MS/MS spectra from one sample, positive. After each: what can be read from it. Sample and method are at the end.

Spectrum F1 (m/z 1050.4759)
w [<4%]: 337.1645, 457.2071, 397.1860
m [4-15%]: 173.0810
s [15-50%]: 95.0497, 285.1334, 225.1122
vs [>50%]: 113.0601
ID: C48H76NO24+; most likely C48H72O24 as [M+NH4]+. No structure assigned. Collision energy 27.5.
Assigned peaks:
- 285.1334 C14H21O6+
- 225.1122 C12H17O4+
- 173.0810 C8H13O4+
- 113.0601 C6H9O2+
- 95.0497 C6H7O+

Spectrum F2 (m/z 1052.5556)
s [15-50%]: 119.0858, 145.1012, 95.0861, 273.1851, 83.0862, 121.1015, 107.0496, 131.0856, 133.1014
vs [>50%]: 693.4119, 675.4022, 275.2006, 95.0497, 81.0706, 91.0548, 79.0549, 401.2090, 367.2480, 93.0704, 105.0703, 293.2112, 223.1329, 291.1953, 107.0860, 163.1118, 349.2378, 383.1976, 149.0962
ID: Low-mass fragments fit 163.1118 C11H15O+, 149.0962 C10H13O+, 145.1012 C11H13+, 133.1014 C10H13+, 131.0856 C10H11+, 121.1015 C9H13+, 119.0858 C9H11+, 107.0860 C8H11+, 107.0496 C7H7O+, 105.0703 C8H9+, 95.0861 C7H11+, 95.0497 C6H7O+, 93.0704 C7H9+, 91.0548 C7H7+. Collision energy 27.5.

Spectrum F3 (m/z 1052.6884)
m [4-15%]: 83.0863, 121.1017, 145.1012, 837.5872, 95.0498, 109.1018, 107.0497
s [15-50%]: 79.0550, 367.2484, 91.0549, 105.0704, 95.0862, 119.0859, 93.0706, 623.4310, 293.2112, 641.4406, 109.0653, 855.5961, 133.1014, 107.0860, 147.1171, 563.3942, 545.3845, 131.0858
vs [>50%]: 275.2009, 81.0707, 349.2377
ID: C57H98NO16+; most likely C57H94O16 as [M+NH4]+. No structure assigned. Collision energy 27.5.
Assigned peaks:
- 641.4406 C39H61O7+
- 623.4310 C39H59O6+
- 367.2484 C21H35O5+
- 349.2377 C21H33O4+
- 293.2112 C18H29O3+
- 275.2009 C18H27O2+
- 147.1171 C11H15+
- 145.1012 C11H13+
- 133.1014 C10H13+
- 131.0858 C10H11+
- 121.1017 C9H13+
- 119.0859 C9H11+
- 109.1018 C8H13+
- 109.0653 C7H9O+
- 107.0860 C8H11+
- 107.0497 C7H7O+
- 105.0704 C8H9+
- 95.0862 C7H11+
- 95.0498 C6H7O+
- 93.0706 C7H9+
- 91.0549 C7H7+
- 83.0863 C6H11+
- 81.0707 C6H9+
- 79.0550 C6H7+

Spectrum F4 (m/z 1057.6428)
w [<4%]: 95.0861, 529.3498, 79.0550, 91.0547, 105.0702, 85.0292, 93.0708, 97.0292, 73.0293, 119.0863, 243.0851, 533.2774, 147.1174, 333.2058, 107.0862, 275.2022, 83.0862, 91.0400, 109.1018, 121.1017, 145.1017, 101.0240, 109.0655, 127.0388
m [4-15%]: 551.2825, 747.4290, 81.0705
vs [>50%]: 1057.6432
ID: Low-mass fragments fit 147.1174 C11H15+, 145.1017 C11H13+, 127.0388 C6H7O3+, 121.1017 C9H13+, 109.1018 C8H13+, 109.0655 C7H9O+, 107.0862 C8H11+, 105.0702 C8H9+, 95.0861 C7H11+, 91.0547 C7H7+. Collision energy 27.5.

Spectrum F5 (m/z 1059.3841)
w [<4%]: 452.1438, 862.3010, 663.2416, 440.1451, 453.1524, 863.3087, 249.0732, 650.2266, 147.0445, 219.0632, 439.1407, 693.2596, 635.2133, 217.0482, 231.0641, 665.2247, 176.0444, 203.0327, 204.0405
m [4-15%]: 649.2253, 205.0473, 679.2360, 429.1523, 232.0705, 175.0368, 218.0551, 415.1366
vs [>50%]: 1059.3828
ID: Best ion formula, uncertain: C53H64NaO21+. Collision energy 27.5.
Chance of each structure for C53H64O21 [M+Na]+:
- COc1cc(C(O)C(CO)Oc2ccc(C(O)C(CO)Oc3c(OC)cc(C4OCC5C(c6cc(OC)c(OC(CO)C(O)c7cc(OC)c(O)c(OC)c7)c(OC)c6)OCC45)cc3OC)cc2OC)ccc1O (in silico) 0.06
- COc1cc(C(O)C(CO)Oc2c(OC)cc(C(O)C(CO)Oc3c(OC)cc(C4OCC5C(c6cc(OC)c(OC(CO)C(O)c7ccc(O)c(OC)c7)c(OC)c6)OCC45)cc3OC)cc2OC)ccc1O (in silico) 0.05
- something else 0.89
Assigned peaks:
- 1059.3828 C53H64NaO21+ precursor
- 863.3087 C43H52NaO17+
- 862.3010 C43H51NaO17+•
- 679.2360 C34H40NaO13+
- 665.2247 C35H37O13+
- 663.2416 C34H40NaO12+
- 649.2253 C33H38NaO12+
- 635.2133 C34H35O12+
- 453.1524 C23H26NaO8+
- 452.1438 C23H25NaO8+•
- 439.1407 C24H23O8+
- 429.1523 C21H26NaO8+
- 415.1366 C20H24NaO8+
- 249.0732 C11H14NaO5+
- 232.0705 C11H13NaO4+•
- 231.0641 C11H12NaO4+
- 219.0632 C10H12NaO4+
- 218.0551 C10H11NaO4+•
- 217.0482 C10H10NaO4+
- 205.0473 C9H10NaO4+
- 203.0327 C9H8NaO4+
- 175.0368 C8H8NaO3+
- 147.0445 C9H7O2+

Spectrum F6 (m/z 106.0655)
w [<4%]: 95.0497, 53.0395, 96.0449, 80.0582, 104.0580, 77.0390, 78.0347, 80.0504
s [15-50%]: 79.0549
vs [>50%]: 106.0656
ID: Best ion formula, uncertain: C7H8N+. This spectrum alone may not be enough to confirm it. Collision energy 27.5.
Assigned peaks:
- 106.0656 C7H8N+ precursor
- 80.0504 C5H6N+ loss of C2H2
- 79.0549 C6H7+ loss of HCN
- 78.0347 C5H4N+ loss of C2H4
- 77.0390 C6H5+ loss of CH3N
- 53.0395 C4H5+ loss of C3H3N

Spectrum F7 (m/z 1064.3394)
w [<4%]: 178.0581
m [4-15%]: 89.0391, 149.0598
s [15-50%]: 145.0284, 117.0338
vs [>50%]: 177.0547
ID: Best ion formula, uncertain: C52H58NO23+. Collision energy 27.5.
Chance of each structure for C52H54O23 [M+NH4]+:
- COc1cc(C=CC(=O)OCC2OC(CO)(OC3OC(CO)C(O)C(OC(=O)C=Cc4ccc(O)c(OC)c4)C3O)C(OC(=O)C=Cc3ccc(O)c(OC)c3)C2OC(=O)C=Cc2ccc(O)c(OC)c2)ccc1O 0.27
- COc1cc(C=CC(=O)OCC2OC(OC3(COC(=O)C=Cc4ccc(O)c(OC)c4)OC(COC(=O)C=Cc4ccc(O)c(OC)c4)C(O)C3OC(=O)C=Cc3ccc(O)c(OC)c3)C(O)C(O)C2O)ccc1O 0.10
- something else 0.63
Assigned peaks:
- 177.0547 C10H9O3+
- 149.0598 C9H9O2+
- 145.0284 C9H5O2+
- 117.0338 C8H5O+
- 89.0391 C7H5+

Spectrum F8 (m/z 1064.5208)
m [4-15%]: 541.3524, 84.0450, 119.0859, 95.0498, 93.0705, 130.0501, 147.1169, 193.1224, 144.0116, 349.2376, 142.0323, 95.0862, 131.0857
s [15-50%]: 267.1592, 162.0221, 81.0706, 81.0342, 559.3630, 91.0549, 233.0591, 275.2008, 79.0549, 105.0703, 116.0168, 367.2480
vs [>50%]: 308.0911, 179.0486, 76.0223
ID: Low-mass fragments fit 147.1169 C11H15+, 131.0857 C10H11+, 130.0501 C5H8NO3+, 119.0859 C9H11+, 105.0703 C8H9+, 95.0862 C7H11+, 95.0498 C6H7O+, 93.0705 C7H9+, 91.0549 C7H7+. Collision energy 27.5.

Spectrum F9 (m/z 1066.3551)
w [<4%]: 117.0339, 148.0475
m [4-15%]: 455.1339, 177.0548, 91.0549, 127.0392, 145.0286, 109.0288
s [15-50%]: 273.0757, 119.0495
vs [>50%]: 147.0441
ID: Low-mass fragments fit 127.0392 C6H7O3+, 91.0549 C7H7+. Collision energy 27.5.

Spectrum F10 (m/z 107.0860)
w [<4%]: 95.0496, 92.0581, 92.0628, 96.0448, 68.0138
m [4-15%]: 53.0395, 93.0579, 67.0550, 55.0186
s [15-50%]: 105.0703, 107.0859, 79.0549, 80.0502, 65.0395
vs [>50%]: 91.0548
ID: Best ion formula, uncertain: C8H11+. Collision energy 27.5.
Assigned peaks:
- 107.0859 C8H11+ precursor
- 91.0548 C7H7+ loss of CH4
- 79.0549 C6H7+ loss of C2H4
- 67.0550 C5H7+ loss of C3H4
- 65.0395 C5H5+ loss of C3H6
- 53.0395 C4H5+ loss of C4H6

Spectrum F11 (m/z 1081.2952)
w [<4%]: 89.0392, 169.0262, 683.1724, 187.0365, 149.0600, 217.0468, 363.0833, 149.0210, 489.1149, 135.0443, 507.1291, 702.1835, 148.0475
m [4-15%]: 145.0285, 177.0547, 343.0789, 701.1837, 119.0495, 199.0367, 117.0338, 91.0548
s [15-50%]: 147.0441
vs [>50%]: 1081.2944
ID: Low-mass fragments fit 91.0548 C7H7+, 89.0392 C7H5+. Collision energy 27.5.

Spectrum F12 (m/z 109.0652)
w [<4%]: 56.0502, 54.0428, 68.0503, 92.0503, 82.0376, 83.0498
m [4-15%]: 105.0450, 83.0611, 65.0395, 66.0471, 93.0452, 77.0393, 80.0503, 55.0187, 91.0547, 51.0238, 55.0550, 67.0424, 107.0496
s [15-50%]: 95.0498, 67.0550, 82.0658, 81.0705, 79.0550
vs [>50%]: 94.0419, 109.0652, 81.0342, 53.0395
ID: C7H9O+; most likely C7H8O as [M+H]+. No structure assigned. Collision energy 27.5.
Assigned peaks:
- 109.0652 C7H9O+ precursor
- 95.0498 C6H7O+ loss of CH2
- 94.0419 C6H6O+•
- 91.0547 C7H7+ loss of H2O
- 81.0705 C6H9+ loss of CO
- 81.0342 C5H5O+ loss of C2H4
- 79.0550 C6H7+ loss of CH2O
- 77.0393 C6H5+ loss of CH4O
- 67.0550 C5H7+ loss of C2H2O
- 65.0395 C5H5+ loss of C2H4O
- 55.0550 C4H7+ loss of C3H2O
- 55.0187 C3H3O+ loss of C4H6
- 53.0395 C4H5+ loss of C3H4O
- 51.0238 C4H3+ loss of C3H6O

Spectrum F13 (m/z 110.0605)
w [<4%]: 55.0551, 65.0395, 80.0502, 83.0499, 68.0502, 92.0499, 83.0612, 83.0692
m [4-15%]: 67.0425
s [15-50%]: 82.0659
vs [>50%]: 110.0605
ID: C6H8NO+; most likely C6H7NO as [M+H]+. No structure assigned. Collision energy 27.5.
Assigned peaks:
- 110.0605 C6H8NO+ precursor
- 92.0499 C6H6N+ loss of H2O
- 83.0499 C5H7O+ loss of HCN
- 82.0659 C5H8N+ loss of CO
- 80.0502 C5H6N+ loss of CH2O
- 68.0502 C4H6N+ loss of C2H2O
- 65.0395 C5H5+ loss of CH3NO
- 55.0551 C4H7+ loss of C2HNO

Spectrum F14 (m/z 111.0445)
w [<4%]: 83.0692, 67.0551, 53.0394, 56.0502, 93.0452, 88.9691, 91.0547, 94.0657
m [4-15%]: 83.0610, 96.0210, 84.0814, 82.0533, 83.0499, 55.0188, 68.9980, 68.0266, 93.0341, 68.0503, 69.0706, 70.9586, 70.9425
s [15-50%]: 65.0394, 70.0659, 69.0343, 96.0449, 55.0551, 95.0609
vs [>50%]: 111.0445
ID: Mass differences fit CO to 83.0499, C2H2O to 69.0343, C3H6 to 68.9980, CH2O2 to 65.0394. Low-mass fragments fit 93.0341 C6H5O+. Collision energy 27.5.

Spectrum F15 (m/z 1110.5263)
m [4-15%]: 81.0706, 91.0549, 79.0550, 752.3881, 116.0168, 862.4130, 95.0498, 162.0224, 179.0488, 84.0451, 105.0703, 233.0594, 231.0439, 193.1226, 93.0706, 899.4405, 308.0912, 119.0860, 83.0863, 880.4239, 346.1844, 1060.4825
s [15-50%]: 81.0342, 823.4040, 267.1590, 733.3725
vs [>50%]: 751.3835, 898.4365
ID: Low-mass fragments fit 119.0860 C9H11+, 105.0703 C8H9+, 95.0498 C6H7O+, 91.0549 C7H7+. Collision energy 27.5.

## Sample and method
Study organism: Persicaria chinensis
MS platform: Q Exactive
Data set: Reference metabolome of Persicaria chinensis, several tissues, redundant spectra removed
